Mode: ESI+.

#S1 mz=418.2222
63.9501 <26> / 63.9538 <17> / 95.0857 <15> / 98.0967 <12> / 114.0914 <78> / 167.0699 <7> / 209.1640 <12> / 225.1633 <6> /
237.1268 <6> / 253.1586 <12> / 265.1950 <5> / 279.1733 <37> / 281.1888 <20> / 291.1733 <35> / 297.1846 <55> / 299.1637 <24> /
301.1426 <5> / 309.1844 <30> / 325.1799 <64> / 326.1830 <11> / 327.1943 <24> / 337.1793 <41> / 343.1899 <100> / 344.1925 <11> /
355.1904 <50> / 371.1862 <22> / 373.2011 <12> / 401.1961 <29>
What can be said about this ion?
By mass alone: 114.0914 C6H12NO+, 98.0967 C6H12N+, 95.0857 C7H11+. No confident formula. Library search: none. Observed at 205 s.

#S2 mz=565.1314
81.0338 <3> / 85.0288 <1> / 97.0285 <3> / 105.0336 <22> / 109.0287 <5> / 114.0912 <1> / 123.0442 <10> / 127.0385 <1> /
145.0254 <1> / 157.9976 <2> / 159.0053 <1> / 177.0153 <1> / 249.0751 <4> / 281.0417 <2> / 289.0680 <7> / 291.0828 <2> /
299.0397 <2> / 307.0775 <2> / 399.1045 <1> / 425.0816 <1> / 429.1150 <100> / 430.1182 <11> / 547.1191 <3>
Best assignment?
By mass alone: 123.0442 C7H7O2+. No confident formula. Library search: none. Observed at 193 s.

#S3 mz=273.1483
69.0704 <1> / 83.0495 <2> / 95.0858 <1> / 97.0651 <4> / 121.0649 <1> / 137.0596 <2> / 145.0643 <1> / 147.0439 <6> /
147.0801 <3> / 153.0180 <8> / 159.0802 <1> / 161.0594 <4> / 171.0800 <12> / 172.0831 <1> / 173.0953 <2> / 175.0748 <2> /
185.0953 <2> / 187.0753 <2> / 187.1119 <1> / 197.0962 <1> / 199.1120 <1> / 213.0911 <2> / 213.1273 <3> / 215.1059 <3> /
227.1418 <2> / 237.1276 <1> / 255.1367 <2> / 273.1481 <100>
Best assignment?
By mass alone: 121.0649 C8H9O+, 97.0651 C6H9O+, 95.0858 C7H11+, 83.0495 C5H7O+, 69.0704 C5H9+. No confident formula. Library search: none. Observed at 190 s.

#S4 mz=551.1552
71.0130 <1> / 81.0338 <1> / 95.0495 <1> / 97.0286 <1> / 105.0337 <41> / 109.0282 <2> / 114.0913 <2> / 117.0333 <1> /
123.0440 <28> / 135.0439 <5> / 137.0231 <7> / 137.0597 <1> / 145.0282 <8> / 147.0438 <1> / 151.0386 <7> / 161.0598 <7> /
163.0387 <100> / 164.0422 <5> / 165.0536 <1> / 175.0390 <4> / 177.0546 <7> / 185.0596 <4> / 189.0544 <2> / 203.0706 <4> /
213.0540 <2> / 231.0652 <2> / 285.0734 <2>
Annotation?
By mass alone: 123.0440 C7H7O2+. No confident formula. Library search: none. Observed at 194 s.

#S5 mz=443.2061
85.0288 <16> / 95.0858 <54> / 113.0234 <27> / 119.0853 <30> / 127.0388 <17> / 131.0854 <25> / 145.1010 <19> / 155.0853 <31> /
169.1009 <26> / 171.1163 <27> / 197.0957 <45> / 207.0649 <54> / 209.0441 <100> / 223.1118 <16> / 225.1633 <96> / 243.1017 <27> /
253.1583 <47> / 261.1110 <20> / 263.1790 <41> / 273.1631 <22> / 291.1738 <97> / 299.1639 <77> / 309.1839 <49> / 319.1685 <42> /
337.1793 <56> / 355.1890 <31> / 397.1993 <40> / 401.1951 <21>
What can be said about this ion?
By mass alone: 169.1009 C13H13+, 155.0853 C12H11+, 145.1010 C11H13+, 131.0854 C10H11+, 119.0853 C9H11+, 113.0234 C5H5O3+, 95.0858 C7H11+, 85.0288 C4H5O2+. No confident formula. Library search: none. Observed at 205 s.

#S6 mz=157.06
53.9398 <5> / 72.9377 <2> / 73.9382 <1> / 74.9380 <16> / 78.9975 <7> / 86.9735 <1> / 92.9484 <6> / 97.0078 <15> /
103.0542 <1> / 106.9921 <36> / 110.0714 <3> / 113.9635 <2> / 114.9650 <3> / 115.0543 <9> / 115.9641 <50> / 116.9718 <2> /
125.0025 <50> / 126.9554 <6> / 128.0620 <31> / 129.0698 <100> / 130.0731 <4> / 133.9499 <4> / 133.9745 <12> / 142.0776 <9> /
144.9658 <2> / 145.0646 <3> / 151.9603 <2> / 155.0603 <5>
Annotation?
No confident formula. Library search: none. Observed at 184 s.

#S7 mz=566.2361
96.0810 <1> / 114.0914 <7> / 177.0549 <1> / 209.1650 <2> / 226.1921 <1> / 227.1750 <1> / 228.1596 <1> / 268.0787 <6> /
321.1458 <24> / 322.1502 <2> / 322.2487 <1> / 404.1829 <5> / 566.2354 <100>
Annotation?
By mass alone: 114.0914 C6H12NO+. No confident formula. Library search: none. Observed at 182 s.

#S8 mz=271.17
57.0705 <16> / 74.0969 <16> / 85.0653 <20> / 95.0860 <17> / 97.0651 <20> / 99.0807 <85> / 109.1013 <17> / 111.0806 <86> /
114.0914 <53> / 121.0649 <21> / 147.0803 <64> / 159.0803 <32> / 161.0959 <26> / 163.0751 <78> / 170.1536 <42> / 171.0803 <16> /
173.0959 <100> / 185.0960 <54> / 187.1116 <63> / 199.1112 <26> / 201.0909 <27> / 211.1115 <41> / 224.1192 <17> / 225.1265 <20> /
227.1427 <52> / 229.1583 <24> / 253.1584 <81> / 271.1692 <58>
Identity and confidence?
By mass alone: 121.0649 C8H9O+, 111.0806 C7H11O+, 109.1013 C8H13+, 99.0807 C6H11O+, 97.0651 C6H9O+, 95.0860 C7H11+, 85.0653 C5H9O+, 74.0969 C4H12N+, 57.0705 C4H9+. No confident formula. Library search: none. Observed at 191 s.

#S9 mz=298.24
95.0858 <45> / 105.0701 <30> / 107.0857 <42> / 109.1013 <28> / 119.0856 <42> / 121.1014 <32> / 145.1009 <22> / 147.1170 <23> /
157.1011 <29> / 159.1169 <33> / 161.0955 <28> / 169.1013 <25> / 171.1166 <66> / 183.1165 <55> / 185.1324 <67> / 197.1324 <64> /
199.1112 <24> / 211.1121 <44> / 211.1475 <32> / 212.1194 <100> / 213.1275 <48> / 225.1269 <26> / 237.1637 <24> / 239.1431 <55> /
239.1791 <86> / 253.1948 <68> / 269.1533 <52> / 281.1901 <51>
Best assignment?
By mass alone: 95.0858 C7H11+. No confident formula. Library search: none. Observed at 196 s.

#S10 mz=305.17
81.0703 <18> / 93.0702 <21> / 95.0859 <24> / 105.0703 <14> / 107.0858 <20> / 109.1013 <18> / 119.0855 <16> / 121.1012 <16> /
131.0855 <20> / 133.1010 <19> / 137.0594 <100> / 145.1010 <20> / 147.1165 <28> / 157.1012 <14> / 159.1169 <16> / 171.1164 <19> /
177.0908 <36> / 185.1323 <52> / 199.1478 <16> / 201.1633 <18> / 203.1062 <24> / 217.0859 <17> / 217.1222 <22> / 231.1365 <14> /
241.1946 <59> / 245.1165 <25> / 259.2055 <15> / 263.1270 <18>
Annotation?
By mass alone: 159.1169 C12H15+, 157.1012 C12H13+, 147.1165 C11H15+, 145.1010 C11H13+, 133.1010 C10H13+, 131.0855 C10H11+, 119.0855 C9H11+, 109.1013 C8H13+, 107.0858 C8H11+, 105.0703 C8H9+, 95.0859 C7H11+, 93.0702 C7H9+, 81.0703 C6H9+. No confident formula. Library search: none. Observed at 186 s.

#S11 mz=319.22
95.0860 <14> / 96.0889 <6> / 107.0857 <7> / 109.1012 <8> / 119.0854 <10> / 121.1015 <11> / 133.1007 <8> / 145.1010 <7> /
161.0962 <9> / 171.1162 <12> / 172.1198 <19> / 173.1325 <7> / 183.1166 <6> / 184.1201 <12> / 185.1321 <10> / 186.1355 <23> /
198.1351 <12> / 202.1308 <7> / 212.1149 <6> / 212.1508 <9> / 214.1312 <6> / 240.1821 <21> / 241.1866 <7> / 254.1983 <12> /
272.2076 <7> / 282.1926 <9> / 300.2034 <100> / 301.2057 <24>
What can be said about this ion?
By mass alone: 173.1325 C13H17+, 145.1010 C11H13+, 133.1007 C10H13+, 119.0854 C9H11+, 109.1012 C8H13+, 107.0857 C8H11+, 95.0860 C7H11+. No confident formula. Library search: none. Observed at 197 s.

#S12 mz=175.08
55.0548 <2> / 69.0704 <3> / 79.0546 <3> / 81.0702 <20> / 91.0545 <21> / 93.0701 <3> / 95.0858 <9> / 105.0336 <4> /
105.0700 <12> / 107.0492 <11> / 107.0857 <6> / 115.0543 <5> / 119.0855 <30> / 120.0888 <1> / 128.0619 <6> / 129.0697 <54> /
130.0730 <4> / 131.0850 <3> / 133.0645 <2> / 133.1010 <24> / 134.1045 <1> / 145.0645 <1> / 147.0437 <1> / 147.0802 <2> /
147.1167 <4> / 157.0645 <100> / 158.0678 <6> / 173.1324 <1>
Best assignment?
By mass alone: 95.0858 C7H11+, 81.0702 C6H9+. No confident formula. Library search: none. Observed at 184 s.

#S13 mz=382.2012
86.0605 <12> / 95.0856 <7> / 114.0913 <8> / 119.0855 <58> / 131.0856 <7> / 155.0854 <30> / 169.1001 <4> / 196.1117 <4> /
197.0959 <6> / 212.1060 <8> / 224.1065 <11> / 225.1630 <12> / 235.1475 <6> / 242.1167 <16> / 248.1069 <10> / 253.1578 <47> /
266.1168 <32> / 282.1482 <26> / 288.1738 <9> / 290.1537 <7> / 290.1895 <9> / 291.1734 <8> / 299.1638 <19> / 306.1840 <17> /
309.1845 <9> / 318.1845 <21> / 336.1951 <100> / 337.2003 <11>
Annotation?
By mass alone: 155.0854 C12H11+, 131.0856 C10H11+, 119.0855 C9H11+, 114.0913 C6H12NO+, 95.0856 C7H11+, 86.0605 C4H8NO+. No confident formula. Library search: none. Observed at 185 s.

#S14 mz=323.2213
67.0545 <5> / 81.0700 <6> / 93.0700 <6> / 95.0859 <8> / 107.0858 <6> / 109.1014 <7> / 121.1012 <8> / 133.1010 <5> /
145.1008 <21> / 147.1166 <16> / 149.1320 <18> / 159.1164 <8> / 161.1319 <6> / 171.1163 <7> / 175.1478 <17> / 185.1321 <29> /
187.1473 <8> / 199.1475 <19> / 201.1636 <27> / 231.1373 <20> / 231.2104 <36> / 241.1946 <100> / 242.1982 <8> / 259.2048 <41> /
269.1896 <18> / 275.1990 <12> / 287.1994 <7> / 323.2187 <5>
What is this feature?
By mass alone: 159.1164 C12H15+, 149.1320 C11H17+, 147.1166 C11H15+, 145.1008 C11H13+, 133.1010 C10H13+, 109.1014 C8H13+, 107.0858 C8H11+, 95.0859 C7H11+, 93.0700 C7H9+, 81.0700 C6H9+, 67.0545 C5H7+. No confident formula. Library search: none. Observed at 185 s.

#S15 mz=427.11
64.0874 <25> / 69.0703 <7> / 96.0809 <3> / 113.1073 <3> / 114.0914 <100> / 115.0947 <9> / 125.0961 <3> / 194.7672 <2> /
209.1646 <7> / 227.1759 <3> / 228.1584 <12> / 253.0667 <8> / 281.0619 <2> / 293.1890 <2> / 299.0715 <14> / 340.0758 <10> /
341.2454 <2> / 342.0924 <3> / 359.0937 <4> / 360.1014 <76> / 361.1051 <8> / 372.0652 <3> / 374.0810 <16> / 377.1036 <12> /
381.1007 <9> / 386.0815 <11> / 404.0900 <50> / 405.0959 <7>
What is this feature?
By mass alone: 114.0914 C6H12NO+, 69.0703 C5H9+. No confident formula. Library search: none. Observed at 203 s.

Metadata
Source: Euphorbiaceae
MS platform: Q-Exactive Plus
Preparation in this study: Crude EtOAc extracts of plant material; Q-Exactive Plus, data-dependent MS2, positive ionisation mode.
Run details: extract: ethyl acetate; setting: New Caledonia; method: Q-Exactive Plus, ddMS2, positive mode; material: plant crude extract
Dataset: New Caledonian Euphorbiaceae part1
MassIVE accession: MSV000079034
